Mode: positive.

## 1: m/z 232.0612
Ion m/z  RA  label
144.9928  97  C3H6NaO3S+ (loss of C4H9NO)
188.0690  5
208.9549  7
232.0609  1000  C7H15NNaO4S+ precursor
Call: [M+Na]+ of C7H15NO4S: 3[N-Morpholino]propane sulfonic acid, O=S(=O)(O)CCCN1CCOCC1. A better scan would help confirm this. Retention time: 4.4 min. CE 25.
Possible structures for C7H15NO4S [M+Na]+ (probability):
3[N-Morpholino]propane sulfonic acid, O=S(=O)(O)CCCN1CCOCC1: 0.91
none of these: 0.09

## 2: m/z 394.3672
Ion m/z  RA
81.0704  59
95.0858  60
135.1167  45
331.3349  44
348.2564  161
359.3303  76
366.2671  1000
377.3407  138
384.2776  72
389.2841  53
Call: Ion formula probably C25H48NO2+. Some main peaks are unassigned, so the spectrum may be mixed. The spectrum may be mixed. Retention time: 4.2 min. CE 25.

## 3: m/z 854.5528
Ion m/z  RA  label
86.0968  49  C5H12N+
104.1072  26
124.9996  22
184.0730  1000  C5H15NO4P+
854.5491  126  C46H81NO11P+ precursor
Call: Ion formula probably C46H81NO11P+. Retention time: 4.5 min. CE 25.

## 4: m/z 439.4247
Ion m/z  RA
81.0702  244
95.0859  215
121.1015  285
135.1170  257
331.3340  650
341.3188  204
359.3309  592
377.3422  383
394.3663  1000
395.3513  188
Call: Low-mass fragments fit 135.1170 C10H15+, 121.1015 C9H13+, 95.0859 C7H11+, 81.0702 C6H9+. Retention time: 5.0 min. CE 25.

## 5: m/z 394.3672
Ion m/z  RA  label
81.0702  500  C6H9+
83.0858  344  C6H11+
95.0859  724  C7H11+
97.1012  388  C7H13+
109.1015  365  C8H13+
121.1012  794  C9H13+
135.1168  753  C10H15+
331.3345  1000
359.3274  416
377.3396  354
Call: Ion formula probably C25H48NO2+. Retention time: 5.0 min. CE 25.

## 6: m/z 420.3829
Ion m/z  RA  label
81.0702  262  C6H9+
95.0857  414  C7H11+
107.0860  172  C8H11+
109.1013  246  C8H13+
121.1013  373  C9H13+
135.1170  277  C10H15+
149.1328  168  C11H17+
357.3503  158
385.3463  298  C27H45O+ (loss of H2O + NH3)
403.3556  1000
Call: Ion formula probably C27H50NO2+. Retention time: 5.1 min. CE 25.
Possible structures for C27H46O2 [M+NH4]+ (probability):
CC(C)CCCC(C)C1CCC2C3COC(=O)C4CCCCC4(C)C3CCC12C: 0.07
none of these: 0.93

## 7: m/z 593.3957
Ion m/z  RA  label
123.9731  8  C4N2OS+•
140.0603  8
144.9088  9
226.9912  27
301.2387  10  C17H33O4+
463.3319  20
491.3357  9
539.7009  10
575.3840  16  C31H56N2NaO4S+ (loss of H2O)
593.3952  1000  C31H58N2NaO5S+ precursor
Call: Likely formula C31H58N2O5S ([M+Na]+, ion C31H58N2NaO5S+). This ion alone may not settle the call. Retention time: 5.3 min. CE 25.

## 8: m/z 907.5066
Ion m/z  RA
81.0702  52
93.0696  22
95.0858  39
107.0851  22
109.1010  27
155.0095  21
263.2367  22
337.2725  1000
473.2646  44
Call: Ion formula probably C45H81O14P2+. This ion alone may not settle the call. Retention time: 5.8 min. CE 25.

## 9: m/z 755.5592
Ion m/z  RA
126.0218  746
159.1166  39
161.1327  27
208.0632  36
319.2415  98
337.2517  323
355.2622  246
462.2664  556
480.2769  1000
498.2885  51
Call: Tentative formulas, best first: C42H81N2O5P2+ 0.09. Retention time: 4.7 min. CE 25.

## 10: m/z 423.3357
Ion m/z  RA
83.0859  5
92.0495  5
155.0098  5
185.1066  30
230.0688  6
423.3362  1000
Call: Low-mass fragments fit 92.0495 C6H6N+, 83.0859 C6H11+. Retention time: 4.4 min. CE 25.

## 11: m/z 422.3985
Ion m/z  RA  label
81.0703  216  C6H9+
95.0857  245  C7H11+
97.1013  190  C7H13+
109.1012  248  C8H13+
111.1168  132  C8H15+
123.1166  151  C9H15+
155.0093  138
387.3594  141
405.3716  1000  C27H49O2+ (loss of NH3)
422.4005  142  C27H52NO2+ precursor
Call: Ion formula probably C27H52NO2+. Retention time: 5.7 min. CE 25.

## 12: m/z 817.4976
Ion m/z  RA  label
120.9661  333
184.0731  259  C9H12O4+•
195.0022  54
337.2729  460
359.2543  164
361.2725  225  C21H38NaO3+
383.2548  384
457.2319  750  C21H39NaO7P+
481.2315  1000  C23H39NaO7P+
817.4882  100
Call: Ion formula probably C44H75NaO10P+. Retention time: 6.3 min. CE 25.

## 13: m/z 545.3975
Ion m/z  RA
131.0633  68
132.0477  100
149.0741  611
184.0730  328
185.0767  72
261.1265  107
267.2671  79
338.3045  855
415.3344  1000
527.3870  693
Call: Tentative formulas, best first: C29H57N2O5S+ 0.66. If right, neutral C29H56N2O5S, [M+H]+. Under C29H57N2O5S+: fragments: 527.3870 C29H55N2O4S+, 338.3045 C21H40NO2+, 261.1265 C11H21N2O3S+, 149.0741 C5H13N2OS+, 132.0477 C5H10NOS+, 131.0633 C5H11N2S+. Retention time: 5.0 min. CE 25.

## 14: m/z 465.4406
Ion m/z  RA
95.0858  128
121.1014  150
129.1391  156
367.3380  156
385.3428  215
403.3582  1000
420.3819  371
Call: Low-mass fragments fit 129.1391 C7H17N2+, 121.1014 C9H13+, 95.0858 C7H11+. Retention time: 5.1 min. CE 25.

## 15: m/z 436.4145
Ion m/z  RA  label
81.0703  401  C6H9+
83.0859  153  C6H11+
95.0859  415  C7H11+
97.1013  156  C7H13+
109.1010  259  C8H13+
111.1167  142  C8H15+
149.0233  272
401.3756  215
419.3871  1000
436.4140  221  C28H54NO2+ precursor
Call: The ion is C28H54NO2+. Retention time: 6.0 min. CE 25.

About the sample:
Organism or sample type: Mus musculus
MS platform: Thermo Q Exactive Plus Orbitrap
Run details: genotype: wild type; method: positive mode, reversed phase C18; treatment: 24 h fasting, no NAC; material: liver; chromatography: Reversed phase; ACQUITY UPLC CSH C18 (100 x 2.1mm,1.7um)
Dataset: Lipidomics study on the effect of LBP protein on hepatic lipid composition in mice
